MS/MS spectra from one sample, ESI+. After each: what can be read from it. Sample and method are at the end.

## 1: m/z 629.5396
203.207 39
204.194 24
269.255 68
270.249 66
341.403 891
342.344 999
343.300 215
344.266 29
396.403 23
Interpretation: Ion formula probably C41H71O4+. What was isolated is the M+2 isotope of that ion. Observed at 17.0 min.

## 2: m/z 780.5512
184.051 999 C12H8O2+•
596.532 78
597.560 33
719.591 69
720.572 732
721.566 266
Interpretation: Ion formula probably C44H79NO8P+. This scan alone may not settle the call. (p = 0.78). Observed at 17.1 min.

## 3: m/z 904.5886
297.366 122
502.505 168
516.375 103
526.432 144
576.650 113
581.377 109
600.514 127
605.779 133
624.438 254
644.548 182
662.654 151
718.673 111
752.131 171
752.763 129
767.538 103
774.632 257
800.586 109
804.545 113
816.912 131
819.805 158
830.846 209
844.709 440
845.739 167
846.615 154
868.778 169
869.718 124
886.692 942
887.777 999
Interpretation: Ion formula probably C47H87NO13P+. This scan alone may not settle the call. Observed at 16.9 min.

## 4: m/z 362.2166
99.003 135
101.080 104
109.080 36
111.131 70
123.109 111
137.184 72
141.146 46
151.147 27
157.061 121
171.087 50
173.098 33
179.111 28
181.052 63
215.055 49
225.141 28
232.249 30
285.213 35
287.143 32
288.131 34
295.219 36
302.210 81
303.207 50
305.097 28
306.193 35
311.194 26
327.163 154
344.349 332
345.190 999 C17H29O7+ (loss of NH3)
Interpretation: C17H32NO7+; most likely C17H28O7 as [M+NH4]+. No structure assigned. This scan alone may not settle the call. (p = 0.75). Observed at 16.7 min.

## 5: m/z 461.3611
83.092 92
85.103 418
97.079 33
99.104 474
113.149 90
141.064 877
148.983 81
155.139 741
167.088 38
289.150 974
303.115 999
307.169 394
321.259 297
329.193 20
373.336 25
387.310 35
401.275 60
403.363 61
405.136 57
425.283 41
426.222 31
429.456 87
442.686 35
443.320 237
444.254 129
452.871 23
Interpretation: Ion formula probably C29H49O4+. This scan alone may not settle the call. Much of the strong signal is not assigned to this ion. Observed at 16.7 min.

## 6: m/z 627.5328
91.054 173 C7H7+
93.070 100 C7H9+
95.085 287 C7H11+
97.101 100 C7H13+
105.070 152 C8H9+
107.085 70 C8H11+
109.101 169 C8H13+
111.117 50 C8H15+
117.070 71 C9H9+
119.085 218 C9H11+
121.101 87 C9H13+
123.117 104 C9H15+
131.085 76 C10H11+
133.101 166 C10H13+
135.117 43 C10H15+
137.132 57 C10H17+
145.101 57 C11H13+
147.117 86 C11H15+
157.101 53 C12H13+
161.132 49 C12H17+
171.117 53 C13H15+
175.148 44 C13H19+
203.179 207 C15H23+
267.268 64 C18H35O+
269.226 63 C20H29+
341.305 999 C21H41O3+
395.315 98 C24H43O4+
627.534 376 C41H71O4+ precursor
Interpretation: Ion formula probably C41H71O4+. Observed at 16.9 min.

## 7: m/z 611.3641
443.177 124 C28H28O3P+ (loss of C12H24)
499.240 999 C32H36O3P+ (loss of C8H16)
555.302 235 C36H44O3P+ (loss of C4H8)
611.366 20 C40H52O3P+ precursor
Interpretation: Ion formula probably C40H52O3P+. Class: Benzene and substituted derivatives. (p = 0.66). Observed at 16.6 min.
Candidates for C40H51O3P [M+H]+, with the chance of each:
- CC(C)(C)c1ccc(OP(Oc2ccc(-c3ccccc3)cc2)Oc2ccc(C(C)(C)C)cc2C(C)(C)C)c(C(C)(C)C)c1 (in silico) 10%
- something else 90%

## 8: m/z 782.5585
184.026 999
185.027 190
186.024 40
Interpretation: Ion formula probably C44H79NO8P+. What was isolated is the M+2 isotope of that ion. Observed at 16.9 min.

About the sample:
MS platform: LTQ Velos ETD
Run type: pooled QC
Method: LC-MS/MS lipidomics positive mode
Dataset: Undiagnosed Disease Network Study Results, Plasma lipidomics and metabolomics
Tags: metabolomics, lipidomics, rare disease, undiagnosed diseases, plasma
